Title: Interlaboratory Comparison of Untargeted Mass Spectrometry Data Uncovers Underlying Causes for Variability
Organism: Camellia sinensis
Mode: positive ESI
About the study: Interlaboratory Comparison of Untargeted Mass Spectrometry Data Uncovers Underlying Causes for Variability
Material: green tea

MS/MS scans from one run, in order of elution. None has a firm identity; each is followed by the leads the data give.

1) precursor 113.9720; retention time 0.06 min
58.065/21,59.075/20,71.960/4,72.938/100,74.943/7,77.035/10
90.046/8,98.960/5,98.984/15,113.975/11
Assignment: Likely inorganic or metal-containing ion. (p = 0.80)

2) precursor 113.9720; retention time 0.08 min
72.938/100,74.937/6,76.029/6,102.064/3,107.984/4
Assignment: Likely inorganic or metal-containing ion. A better scan would help confirm this. (p = 0.78)

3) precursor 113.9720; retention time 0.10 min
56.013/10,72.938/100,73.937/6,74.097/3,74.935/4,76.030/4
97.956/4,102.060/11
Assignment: Likely inorganic or metal-containing ion. (p = 0.65)
